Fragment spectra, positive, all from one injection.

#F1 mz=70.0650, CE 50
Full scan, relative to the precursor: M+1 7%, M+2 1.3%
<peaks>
41.0384 10 "C3H5+ (loss of CH3N)"
43.0541 12 "C3H7+ (loss of HCN)"
68.0493 9
70.0650 1000 "C4H8N+ (precursor)"
</peaks>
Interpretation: Ion formula C4H8N+; adduct and structure open. RT 6.5 min.

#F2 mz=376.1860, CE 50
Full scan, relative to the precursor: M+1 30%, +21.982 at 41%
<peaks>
56.0494 30
70.0650 1000 "C4H8N+"
72.0806 81 "C4H10N+"
84.0440 60 "C4H6NO+"
116.0704 76 "C5H10NO2+"
120.0807 169 "C8H10N+"
136.0756 136 "C8H10NO+"
158.0599 96 "C10H8NO+"
201.1024 67 "C12H13N2O+ (loss of C7H13NO4)"
233.1284 122 "C13H17N2O2+ (loss of C6H9NO3)"
</peaks>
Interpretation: Tentatively Pro-Tyr-Pro, O=C(NC(Cc1ccc(O)cc1)C(=O)N1CCCC1C(=O)O)C1CCCN1 or a related isomer (C19H25N3O5, [M+H]+). RT 6.5 min.
Chance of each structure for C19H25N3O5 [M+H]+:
  Pro-Tyr-Pro, O=C(NC(Cc1ccc(O)cc1)C(=O)N1CCCC1C(=O)O)C1CCCN1 (24%)
  none of these (76%)

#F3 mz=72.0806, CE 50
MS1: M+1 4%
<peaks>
55.0542 1000 "C4H7+ (loss of NH3)"
57.0572 121
72.0807 952 "C4H10N+ (precursor)"
</peaks>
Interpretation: Ion formula C4H10N+; adduct and structure open. Possibly formed in the source. RT 6.5 min.

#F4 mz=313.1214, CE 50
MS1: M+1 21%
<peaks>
56.0494 1000 "C3H6N+"
61.0105 786 "C2H5S+"
70.0649 74 "C4H8N+"
74.0599 59 "C3H8NO+"
75.0262 60 "C3H7S+"
95.0604 128 "C5H7N2+"
104.0526 481 "C4H10NS+"
110.0715 211
119.0492 73 "C8H7O+ (loss of C6H14N2O3S)"
120.0809 77 "C8H10N+ (loss of C6H11NO4S)"
130.0692 65 "C6H12NS+ (loss of C8H9NO4)"
136.0759 122 "C8H10NO+ (loss of C6H11NO3S)"
138.1027 96
165.0542 84 "C9H9O3+ (loss of C5H12N2OS)"
</peaks>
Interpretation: [M+H]+ of C14H20N2O4S; probably Methionyl-tyrosine, CSCCC(N)C(=O)NC(Cc1ccc(O)cc1)C(=O)O or a near isomer. Likely class: Carboxylic acids and derivatives. RT 6.5 min.
Chance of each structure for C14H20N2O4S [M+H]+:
  Methionyl-tyrosine, CSCCC(N)C(=O)NC(Cc1ccc(O)cc1)C(=O)O (74%)
  CSCCC(N)C(=O)Oc1ccc(CC(N)C(=O)O)cc1 (4%)
  none of these (22%)

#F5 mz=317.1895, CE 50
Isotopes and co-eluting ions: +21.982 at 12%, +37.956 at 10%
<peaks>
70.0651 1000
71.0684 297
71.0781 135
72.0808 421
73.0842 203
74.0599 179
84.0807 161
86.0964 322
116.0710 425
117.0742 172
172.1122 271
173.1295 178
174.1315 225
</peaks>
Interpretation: C14H26N3O5+; most likely C14H25N3O5 as [M+H]+. No structure assigned. The selected precursor is its M+1 isotope peak. RT 6.5 min.

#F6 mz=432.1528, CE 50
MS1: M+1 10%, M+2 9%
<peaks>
57.0461 1000
70.0651 986 "C4H8N+"
84.0438 935 "C4H6NO+"
382.7619 898
</peaks>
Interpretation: Ion formula C19H27KN3O6+; adduct and structure open. Likely class: Polypeptides. Another ion of the same compound would help confirm this. RT 6.6 min.

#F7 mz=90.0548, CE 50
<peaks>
44.0494 1000 "C2H6N+ (loss of CH2O2)"
72.0807 31
90.0550 54 "C3H8NO2+ (precursor)"
</peaks>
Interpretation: [M+H]+ of C3H7NO2; best candidate, uncertain: Alanine, CC(N)C(=O)O. Likely class: Carboxylic acids and derivatives. RT 6.6 min.
Chance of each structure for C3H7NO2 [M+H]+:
  Alanine, CC(N)C(=O)O (51%)
  Sarcosine, CNCC(=O)O (13%)
  none of these (36%)

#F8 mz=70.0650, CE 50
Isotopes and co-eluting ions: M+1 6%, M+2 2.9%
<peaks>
41.0386 6 "C3H5+ (loss of CH3N)"
43.0542 12 "C3H7+ (loss of HCN)"
68.0494 8
70.0651 1000 "C4H8N+ (precursor)"
</peaks>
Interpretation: Ion formula C4H8N+; adduct and structure open. Possibly formed in the source. RT 6.6 min.

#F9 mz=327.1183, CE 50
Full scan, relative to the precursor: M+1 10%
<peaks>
70.0651 1000 "C4H8N+"
72.0805 108 "C4H10N+"
97.0284 457 "C5H5O2+"
109.9926 106
114.0554 125 "C5H8NO2+"
120.0810 125 "C8H10N+"
121.9263 100
136.0744 108
164.0702 106 "C9H10NO2+ (loss of C5H9NO5)"
166.0868 572 "C9H12NO2+ (loss of C5H7NO5)"
210.0530 114 "C10H10O5+•"
210.0751 687 "C10H12NO4+ (loss of C4H7NO3)"
290.1894 110
</peaks>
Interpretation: Tentative composition C14H19N2O7+. RT 6.5 min.

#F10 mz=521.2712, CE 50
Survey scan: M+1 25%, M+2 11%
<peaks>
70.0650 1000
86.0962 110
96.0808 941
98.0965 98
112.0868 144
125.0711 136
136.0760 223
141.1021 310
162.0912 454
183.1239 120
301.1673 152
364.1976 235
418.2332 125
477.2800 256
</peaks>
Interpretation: Formula candidates: C24H37N6O7+, score 0.22. By mass alone: 141.1021 C7H13N2O+, 136.0760 C8H10NO+, 125.0711 C6H9N2O+, 112.0868 C5H10N3+, 98.0965 C6H12N+, 96.0808 C6H10N+, 86.0962 C5H12N+, 70.0650 C4H8N+. Commonly read as 136.0760 (tyrosine immonium), 70.0650 (proline immonium), though other structures fit. RT 6.5 min.

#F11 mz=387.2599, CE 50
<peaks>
56.0496 134 "C3H6N+"
58.0653 105 "C3H8N+"
70.0651 1000 "C4H8N+"
72.0809 88 "C4H10N+"
74.0601 138 "C3H8NO+"
84.0806 419 "C5H10N+"
86.0965 111 "C5H12N+"
110.0964 356 "C7H12N+"
129.1023 141 "C6H13N2O+"
155.1189 142
173.1288 115 "C8H17N2O2+"
187.1074 301 "C8H15N2O3+"
221.1286 95
239.1393 122 "C12H19N2O3+ (loss of C6H16N2O2)"
</peaks>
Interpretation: Tentative composition C18H35N4O5+. The spectrum may be mixed. RT 6.5 min.

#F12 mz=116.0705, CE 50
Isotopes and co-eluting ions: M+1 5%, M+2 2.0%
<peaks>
70.0650 1000 "C4H8N+ (loss of CH2O2)"
71.0683 58
116.0705 200 "C5H10NO2+ (precursor)"
</peaks>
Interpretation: Ion formula C5H10NO2+; adduct and structure open. Possibly formed in the source. RT 6.6 min.

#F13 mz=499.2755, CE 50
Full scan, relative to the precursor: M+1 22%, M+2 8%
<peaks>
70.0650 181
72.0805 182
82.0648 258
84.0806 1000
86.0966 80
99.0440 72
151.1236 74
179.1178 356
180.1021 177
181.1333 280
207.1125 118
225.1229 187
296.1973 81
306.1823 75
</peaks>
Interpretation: Formula candidates: C23H39N4O8+, score 0.46. By mass alone: 99.0440 C5H7O2+, 86.0966 C5H12N+, 84.0806 C5H10N+, 82.0648 C5H8N+, 72.0805 C4H10N+, 70.0650 C4H8N+. Commonly read as 84.0806 (lysine or pipecolate immonium), 70.0650 (proline immonium), though other structures fit. RT 6.4 min.

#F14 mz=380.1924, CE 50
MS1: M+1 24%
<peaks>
83.0603 81 "C4H7N2+"
84.0442 119 "C4H6NO+"
86.0963 240 "C5H12N+"
93.0449 36
95.0604 60 "C5H7N2+"
110.0712 1000 "C5H8N3+"
156.0767 518 "C6H10N3O2+"
197.1287 38
380.1905 39 "C17H26N5O5+ (precursor)"
</peaks>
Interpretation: Tentative composition C17H26N5O5+. RT 6.4 min.

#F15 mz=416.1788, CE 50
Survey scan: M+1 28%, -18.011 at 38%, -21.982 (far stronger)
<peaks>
70.0652 450 "C4H8N+"
84.0807 200 "C5H10N+"
86.0967 179 "C5H12N+"
124.0369 151 "C4H7NNaO2+"
170.0432 264 "C5H9NNaO4+"
188.0679 408 "C9H11NNaO2+"
190.0048 117
251.1011 184
269.1107 1000 "C10H18N2NaO5+ (loss of C9H9NO)"
287.1369 445 "C14H20N2NaO3+ (loss of C5H7NO3)"
416.1798 677 "C19H27N3NaO6+ (precursor)"
</peaks>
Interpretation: [M+Na]+ of C19H27N3O6; probably Glu-Val-Phe, CC(C)C(NC(=O)C(N)CCC(=O)O)C(=O)NC(Cc1ccccc1)C(=O)O or a near isomer. RT 6.6 min.
Chance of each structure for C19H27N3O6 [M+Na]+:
  Glu-Val-Phe, CC(C)C(NC(=O)C(N)CCC(=O)O)C(=O)NC(Cc1ccccc1)C(=O)O (78%)
  none of these (22%)

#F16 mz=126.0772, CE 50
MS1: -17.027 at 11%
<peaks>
82.0400 33
109.0507 1000 "C4H5N4+ (loss of NH3)"
126.0773 76 "C4H8N5+ (precursor)"
</peaks>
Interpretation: C4H8N5+; most likely C4H7N5 as [M+H]+. No structure assigned. RT 6.4 min.
Chance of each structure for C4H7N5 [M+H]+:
  4-amino-1H-imidazole-5-carboximidamide, N=C(N)c1[nH]cnc1N (45%)
  none of these (55%)

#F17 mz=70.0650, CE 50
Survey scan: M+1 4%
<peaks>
43.0541 12 "C3H7+ (loss of HCN)"
68.0492 8
70.0650 1000 "C4H8N+ (precursor)"
</peaks>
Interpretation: Ion formula C4H8N+; adduct and structure open. RT 6.5 min.

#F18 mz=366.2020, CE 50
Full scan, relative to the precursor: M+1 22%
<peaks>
70.0652 62 "C4H8N+"
83.0604 32
86.0963 1000 "C5H12N+"
91.0543 34
95.0600 38
110.0712 521 "C5H8N3+"
136.0760 205 "C8H10NO+"
157.1337 166 "C8H17N2O+"
165.0550 119 "C9H9O3+"
178.1341 102 "C10H16N3+ (loss of C8H12O5)"
182.0812 142 "C9H12NO3+ (loss of C9H16N2O2)"
223.1555 96
251.1499 43
253.1177 46 "C12H17N2O4+ (loss of C6H11NO)"
</peaks>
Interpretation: Tentatively Ile-Ala-Tyr, CCC(C)C(N)C(=O)NC(C)C(=O)NC(Cc1ccc(O)cc1)C(=O)O or a related isomer (C18H27N3O5, [M+H]+). Likely class: Polypeptides. RT 6.4 min.
Chance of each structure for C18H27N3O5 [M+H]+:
  Leu-Ala-Tyr, CC(C)CC(N)C(=O)NC(C)C(=O)NC(Cc1ccc(O)cc1)C(=O)O (16%)
  Ile-Ala-Tyr, CCC(C)C(N)C(=O)NC(C)C(=O)NC(Cc1ccc(O)cc1)C(=O)O (10%)
  none of these (74%)

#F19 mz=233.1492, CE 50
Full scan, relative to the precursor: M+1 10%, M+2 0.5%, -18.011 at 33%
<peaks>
56.0494 204 "C3H6N+ (loss of C7H15NO4)"
57.0333 39
58.0651 51 "C3H8N+ (loss of C7H13NO4)"
74.0600 1000 "C3H8NO+ (loss of C7H13NO3)"
84.0444 38
86.0963 328 "C5H12N+ (loss of C5H9NO4)"
132.1019 139 "C6H14NO2+ (loss of C4H7NO2)"
187.1444 61 "C9H19N2O2+ (loss of CH2O2)"
</peaks>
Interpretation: C10H21N2O4+; most likely C10H20N2O4 as [M+H]+. No structure assigned. Likely class: Carboxylic acids and derivatives. RT 6.5 min.
Chance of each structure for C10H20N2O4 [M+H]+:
  Threonylleucine, CC(C)CC(NC(=O)C(N)C(C)O)C(=O)O (30%)
  Thr-Ile, CCC(C)C(NC(=O)C(N)C(C)O)C(=O)O (10%)
  none of these (60%)

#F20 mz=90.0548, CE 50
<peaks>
44.0494 1000 "C2H6N+ (loss of CH2O2)"
72.0806 36
90.0550 61 "C3H8NO2+ (precursor)"
</peaks>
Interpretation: [M+H]+ of C3H7NO2; best candidate, uncertain: Alanine, CC(N)C(=O)O. RT 6.5 min.
Chance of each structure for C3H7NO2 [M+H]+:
  Alanine, CC(N)C(=O)O (51%)
  Sarcosine, CNCC(=O)O (13%)
  none of these (36%)

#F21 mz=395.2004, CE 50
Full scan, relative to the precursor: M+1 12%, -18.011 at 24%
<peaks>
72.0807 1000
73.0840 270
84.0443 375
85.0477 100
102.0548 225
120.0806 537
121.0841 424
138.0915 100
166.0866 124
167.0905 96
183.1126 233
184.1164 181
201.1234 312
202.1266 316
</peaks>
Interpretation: [M+H]+ of C19H27N3O6; probably Glu-Val-Phe, CC(C)C(NC(=O)C(N)CCC(=O)O)C(=O)NC(Cc1ccccc1)C(=O)O or a near isomer. Likely class: Polypeptides. The selected precursor is its M+1 isotope peak. RT 6.5 min.

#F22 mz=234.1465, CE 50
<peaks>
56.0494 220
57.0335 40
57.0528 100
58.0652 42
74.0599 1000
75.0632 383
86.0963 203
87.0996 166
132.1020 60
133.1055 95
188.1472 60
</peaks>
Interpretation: By mass alone: 132.1020 C6H14NO2+, 86.0963 C5H12N+, 74.0599 C3H8NO+, 56.0494 C3H6N+. Commonly read as 86.0963 (leucine or isoleucine immonium), though other structures fit. The spectrum may be mixed. RT 6.4 min.

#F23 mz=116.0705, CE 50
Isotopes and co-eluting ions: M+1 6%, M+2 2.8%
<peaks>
70.0650 1000 "C4H8N+ (loss of CH2O2)"
116.0705 223 "C5H10NO2+ (precursor)"
</peaks>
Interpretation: Ion formula C5H10NO2+; adduct and structure open. A better scan would help confirm this. RT 6.6 min.
Chance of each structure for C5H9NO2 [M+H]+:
  Proline, O=C(O)C1CCCN1 (23%)
  none of these (77%)

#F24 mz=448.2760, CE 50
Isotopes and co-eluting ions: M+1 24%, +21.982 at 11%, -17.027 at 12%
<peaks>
70.0651 319 "C4H8N+"
72.0763 295
72.0809 1000 "C4H10N+"
179.8165 270
370.2889 245
</peaks>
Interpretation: Tentative composition C19H38N5O7+. A better scan would help confirm this. RT 6.6 min.

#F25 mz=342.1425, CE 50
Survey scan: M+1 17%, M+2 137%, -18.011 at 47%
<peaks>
66.9500 126
67.9561 144
70.0650 1000 "C4H8N+"
72.0809 457 "C4H10N+"
84.0443 279 "C4H6NO+"
86.0965 552 "C5H12N+"
98.0969 153 "C6H12N+"
183.1505 139
</peaks>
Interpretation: Tentatively Thr-Ile-Ala, CCC(C)C(NC(=O)C(N)C(C)O)C(=O)NC(C)C(=O)O or a related isomer (C13H25N3O5, [M+K]+). Another ion of the same compound would help confirm this. RT 6.6 min.

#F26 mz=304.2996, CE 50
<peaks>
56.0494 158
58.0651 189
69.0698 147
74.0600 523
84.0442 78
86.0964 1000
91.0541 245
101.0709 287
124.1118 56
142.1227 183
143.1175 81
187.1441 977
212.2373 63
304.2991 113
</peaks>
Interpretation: [M]+ of C21H38N; probably Benzododecinium, CCCCCCCCCCCC[N+](C)(C)Cc1ccccc1 or a near isomer. Much of the strong signal is not assigned to this ion. The spectrum may be mixed. RT 6.6 min.

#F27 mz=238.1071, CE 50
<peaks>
55.0542 1000 "C4H7+ (loss of C8H9NO4)"
59.0490 208 "C3H7O+ (loss of C9H9NO3)"
83.0491 149 "C5H7O+ (loss of C7H9NO3)"
101.0595 400 "C5H9O2+ (loss of C7H7NO2)"
110.0599 40
120.0809 162 "C8H10N+ (loss of C4H6O4)"
121.0841 286
138.0549 650 "C7H8NO2+ (loss of C5H8O2)"
167.0888 71
238.1072 205 "C12H16NO4+ (precursor)"
</peaks>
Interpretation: C12H16NO4+; most likely C12H16NO4 as [M]+. No structure assigned. The spectrum may be mixed. RT 6.5 min.
Chance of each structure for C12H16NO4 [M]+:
  Cc1ccc(C(=O)O)c[n+]1CCCCC(=O)O (in silico) (14%)
  Cc1cc(C(=O)O)cc[n+]1CCCCC(=O)O (in silico) (3%)
  none of these (83%)

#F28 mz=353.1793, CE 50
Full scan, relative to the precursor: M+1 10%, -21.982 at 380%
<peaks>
70.0653 161 "C4H8N+"
72.0806 101 "C4H10N+"
144.1016 131 "C7H14NO2+"
183.0021 121
250.1536 333
296.1589 288
353.1792 1000 "C14H26N4NaO5+ (precursor)"
</peaks>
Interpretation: C14H26N4NaO5+; most likely C14H26N4O5 as [M+Na]+. No structure assigned. A better scan would help confirm this. RT 6.6 min.
Chance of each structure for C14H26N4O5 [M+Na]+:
  CC(C)C(N)C(=O)NCC(=O)NC(C(=O)NCC(=O)O)C(C)C (in silico) (11%)
  CC(C)C(N)C(=O)NC(C(=O)NCC(=O)NCC(=O)O)C(C)C (7%)
  CC(C)C(NC(=O)CN)C(=O)NC(C(=O)NCC(=O)O)C(C)C (in silico) (3%)
  none of these (79%)

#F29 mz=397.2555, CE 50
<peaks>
70.0651 1000 "C4H8N+"
72.0808 204 "C4H10N+"
84.0807 106 "C5H10N+"
96.0809 635 "C6H10N+"
98.0964 538 "C6H12N+"
167.1543 101 "C10H19N2+"
169.1335 178 "C9H17N2O+"
169.9788 85
175.1190 120 "C6H15N4O2+"
195.1496 235 "C11H19N2O+"
257.1612 104 "C11H21N4O3+ (loss of C7H12N2O)"
300.1670 133 "C12H22N5O4+ (loss of C6H11N)"
354.2135 219 "C16H28N5O4+ (loss of C2H5N)"
397.2574 292 "C18H33N6O4+ (precursor)"
</peaks>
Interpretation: Tentative composition C18H33N6O4+. RT 6.5 min.

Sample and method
Source: Escherichia coli
Mass spectrometer: Thermo Orbitrap Exploris 240
Material: culture supernatant
Dose: 4x MIC
Strain: clinical isolate
Time: 0 h
Study: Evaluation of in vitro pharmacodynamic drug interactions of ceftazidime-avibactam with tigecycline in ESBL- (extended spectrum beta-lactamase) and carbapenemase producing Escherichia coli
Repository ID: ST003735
